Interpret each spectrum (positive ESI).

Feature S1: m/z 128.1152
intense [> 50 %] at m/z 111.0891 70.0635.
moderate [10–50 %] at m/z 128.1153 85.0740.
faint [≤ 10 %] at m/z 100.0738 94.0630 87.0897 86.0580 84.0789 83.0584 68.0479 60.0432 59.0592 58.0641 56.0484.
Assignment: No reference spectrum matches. No confident formula. Losses from the precursor: NH3 to 111.0891. Small ions: 70.0635 C4H8N+, 59.0592 C2H7N2+. It comes off at 9.6 min.

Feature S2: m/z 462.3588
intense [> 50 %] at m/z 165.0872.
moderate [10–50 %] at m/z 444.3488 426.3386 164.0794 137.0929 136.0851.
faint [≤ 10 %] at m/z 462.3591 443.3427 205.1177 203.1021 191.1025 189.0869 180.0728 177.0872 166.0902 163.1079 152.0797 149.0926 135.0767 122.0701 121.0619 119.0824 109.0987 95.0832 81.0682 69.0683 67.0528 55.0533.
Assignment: Ion formula probably C28H48NO4+. This ion alone may not settle the call. Much of the strong signal is not assigned to this ion. It comes off at 8.7 min.

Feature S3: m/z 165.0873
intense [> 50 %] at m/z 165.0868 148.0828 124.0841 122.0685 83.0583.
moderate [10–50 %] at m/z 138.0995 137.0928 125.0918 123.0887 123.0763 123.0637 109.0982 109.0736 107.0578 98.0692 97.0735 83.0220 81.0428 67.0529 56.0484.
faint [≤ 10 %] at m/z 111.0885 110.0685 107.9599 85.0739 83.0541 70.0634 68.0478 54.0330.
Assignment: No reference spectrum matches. No confident formula. Losses from the precursor: CO to 137.0928, C2H2O to 123.0763. Small ions: 56.0484 C3H6N+. It comes off at 8.8 min.

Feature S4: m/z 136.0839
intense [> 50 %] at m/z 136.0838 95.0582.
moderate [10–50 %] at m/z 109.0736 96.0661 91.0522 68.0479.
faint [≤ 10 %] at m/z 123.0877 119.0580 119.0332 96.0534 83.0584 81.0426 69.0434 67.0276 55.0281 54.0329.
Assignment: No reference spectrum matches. Candidate ion formulas, none certain: C5H11N3Na+ (score 0.25, explains 93%). Losses from the precursor: HCN to 109.0736. Small ions: 67.0276 C3H3N2+, 54.0329 C3H4N+. It comes off at 9.8 min.

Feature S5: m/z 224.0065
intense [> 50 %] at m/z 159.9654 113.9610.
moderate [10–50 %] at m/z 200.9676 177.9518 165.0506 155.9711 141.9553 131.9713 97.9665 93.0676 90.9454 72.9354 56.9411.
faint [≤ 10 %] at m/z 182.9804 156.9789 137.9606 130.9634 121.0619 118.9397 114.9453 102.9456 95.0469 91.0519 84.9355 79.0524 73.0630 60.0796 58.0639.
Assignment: Likely inorganic or metal-containing ion. Estimated probability 0.80. It comes off at 8.8 min.

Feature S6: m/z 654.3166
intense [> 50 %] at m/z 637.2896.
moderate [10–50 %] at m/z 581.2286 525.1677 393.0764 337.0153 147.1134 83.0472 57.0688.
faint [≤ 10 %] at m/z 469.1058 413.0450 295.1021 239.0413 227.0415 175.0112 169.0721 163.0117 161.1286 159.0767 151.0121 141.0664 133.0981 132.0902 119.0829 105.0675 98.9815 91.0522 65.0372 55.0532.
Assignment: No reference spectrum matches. Candidate ion formulas, none certain: C38H44N3O7+ (score 0.23, explains 94%). Losses from the precursor: NH3 to 637.2896. Small ions: 57.0688 C4H9+. It comes off at 8.7 min.

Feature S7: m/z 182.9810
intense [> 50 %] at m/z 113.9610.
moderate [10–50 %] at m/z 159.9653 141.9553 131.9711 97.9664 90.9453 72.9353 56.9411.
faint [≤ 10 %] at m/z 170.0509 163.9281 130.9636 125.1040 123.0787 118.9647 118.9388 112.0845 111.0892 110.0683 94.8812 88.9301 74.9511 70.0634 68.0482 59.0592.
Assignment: Likely inorganic or metal-containing ion. Estimated probability 0.80. It comes off at 9.8 min.

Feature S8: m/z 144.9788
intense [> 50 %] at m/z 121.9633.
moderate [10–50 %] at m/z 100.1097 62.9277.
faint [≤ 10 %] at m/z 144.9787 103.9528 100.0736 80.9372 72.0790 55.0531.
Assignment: Likely inorganic or metal-containing ion. Estimated probability 0.80. It comes off at 9.0 min.

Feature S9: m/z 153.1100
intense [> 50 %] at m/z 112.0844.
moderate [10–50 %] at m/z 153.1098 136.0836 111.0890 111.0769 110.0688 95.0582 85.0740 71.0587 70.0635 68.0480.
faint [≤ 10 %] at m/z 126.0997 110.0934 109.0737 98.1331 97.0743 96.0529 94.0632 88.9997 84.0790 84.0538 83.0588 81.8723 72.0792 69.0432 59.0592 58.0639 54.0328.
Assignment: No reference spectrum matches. Candidate ion formulas, none certain: C5H14N4Na+ (score 0.17, explains 92%). Losses from the precursor: NH3 to 136.0836. Small ions: 71.0587 C3H7N2+, 70.0635 C4H8N+, 69.0432 C3H5N2+. It comes off at 9.6 min.

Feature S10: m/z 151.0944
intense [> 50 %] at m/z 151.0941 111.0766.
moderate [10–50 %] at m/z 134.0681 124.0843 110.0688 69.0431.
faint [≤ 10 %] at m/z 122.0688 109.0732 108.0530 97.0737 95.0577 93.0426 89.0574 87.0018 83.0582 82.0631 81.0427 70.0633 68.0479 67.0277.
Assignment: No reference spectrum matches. No confident formula. Losses from the precursor: NH3 to 134.0681, HCN to 124.0843. Small ions: 69.0431 C3H5N2+. It comes off at 8.9 min.

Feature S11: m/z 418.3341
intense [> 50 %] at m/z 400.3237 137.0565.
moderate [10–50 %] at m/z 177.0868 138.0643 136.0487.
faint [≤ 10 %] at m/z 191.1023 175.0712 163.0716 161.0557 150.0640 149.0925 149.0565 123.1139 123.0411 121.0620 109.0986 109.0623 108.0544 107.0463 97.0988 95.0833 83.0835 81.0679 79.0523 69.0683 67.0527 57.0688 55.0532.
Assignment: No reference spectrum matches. No confident formula. Losses from the precursor: H2O to 400.3237. Small ions: 69.0683 C5H9+. It comes off at 9.0 min.

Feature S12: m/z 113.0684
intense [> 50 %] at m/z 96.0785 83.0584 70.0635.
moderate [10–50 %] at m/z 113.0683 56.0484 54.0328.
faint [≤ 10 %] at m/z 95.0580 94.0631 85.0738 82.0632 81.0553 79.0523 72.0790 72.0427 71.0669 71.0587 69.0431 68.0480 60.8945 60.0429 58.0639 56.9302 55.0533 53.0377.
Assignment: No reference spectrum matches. No confident formula. Losses from the precursor: CH2O to 83.0584, HNCO to 70.0635. Small ions: 70.0635 C4H8N+, 56.0484 C3H6N+, 54.0328 C3H4N+. It comes off at 9.5 min.

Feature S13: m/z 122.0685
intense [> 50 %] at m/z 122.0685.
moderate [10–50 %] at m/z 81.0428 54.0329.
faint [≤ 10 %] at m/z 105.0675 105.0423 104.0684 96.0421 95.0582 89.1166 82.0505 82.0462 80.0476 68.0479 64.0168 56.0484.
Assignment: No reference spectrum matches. Candidate ion formulas, none certain: C4H9N3Na+ (score 0.29, explains 80%). Losses from the precursor: HCN to 95.0582. Small ions: 54.0329 C3H4N+. It comes off at 9.5 min.

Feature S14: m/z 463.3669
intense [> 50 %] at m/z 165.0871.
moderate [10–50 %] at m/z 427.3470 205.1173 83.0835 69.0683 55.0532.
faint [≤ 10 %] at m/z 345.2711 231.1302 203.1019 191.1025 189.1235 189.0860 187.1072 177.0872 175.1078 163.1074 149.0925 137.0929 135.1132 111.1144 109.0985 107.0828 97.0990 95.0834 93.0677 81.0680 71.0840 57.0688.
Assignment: Ion formula probably C29H49O4+. The selected precursor is its M+2 isotope peak. It comes off at 8.9 min.

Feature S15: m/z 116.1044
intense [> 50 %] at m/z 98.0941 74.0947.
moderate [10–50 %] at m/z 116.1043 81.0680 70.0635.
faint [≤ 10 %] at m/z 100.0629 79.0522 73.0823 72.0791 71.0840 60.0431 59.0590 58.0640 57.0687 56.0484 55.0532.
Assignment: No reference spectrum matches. No confident formula. Losses from the precursor: H2O to 98.0941, H2O + NH3 to 81.0680, C2H2O to 74.0947, C2H6O to 70.0635. Small ions: 71.0840 C5H11+, 70.0635 C4H8N+. It comes off at 9.2 min.

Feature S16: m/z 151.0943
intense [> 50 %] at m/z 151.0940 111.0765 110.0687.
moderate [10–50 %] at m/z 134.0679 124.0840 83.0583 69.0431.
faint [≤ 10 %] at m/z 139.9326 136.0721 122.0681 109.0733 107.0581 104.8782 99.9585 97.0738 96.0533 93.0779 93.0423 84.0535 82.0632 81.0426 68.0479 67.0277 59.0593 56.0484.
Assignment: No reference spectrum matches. No confident formula. Losses from the precursor: NH3 to 134.0679, HCN to 124.0840. Small ions: 69.0431 C3H5N2+. It comes off at 9.5 min.

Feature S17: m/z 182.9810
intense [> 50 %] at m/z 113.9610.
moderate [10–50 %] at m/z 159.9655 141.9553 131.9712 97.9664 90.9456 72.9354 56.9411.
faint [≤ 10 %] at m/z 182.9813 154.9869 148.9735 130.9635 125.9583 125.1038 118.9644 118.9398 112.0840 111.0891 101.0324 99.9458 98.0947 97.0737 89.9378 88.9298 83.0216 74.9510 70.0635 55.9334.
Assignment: Likely inorganic or metal-containing ion. Estimated probability 0.80. It comes off at 9.0 min.

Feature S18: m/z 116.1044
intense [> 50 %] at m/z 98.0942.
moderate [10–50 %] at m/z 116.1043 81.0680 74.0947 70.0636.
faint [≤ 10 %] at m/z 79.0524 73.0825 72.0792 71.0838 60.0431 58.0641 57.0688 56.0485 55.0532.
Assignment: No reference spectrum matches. No confident formula. Losses from the precursor: H2O to 98.0942, H2O + NH3 to 81.0680, C2H2O to 74.0947, C2H6O to 70.0636. Small ions: 72.0792 C4H10N+, 71.0838 C5H11+, 70.0636 C4H8N+. It comes off at 9.7 min.

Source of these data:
Sample origin: Mus musculus
Acquired on: Q Exactive
Data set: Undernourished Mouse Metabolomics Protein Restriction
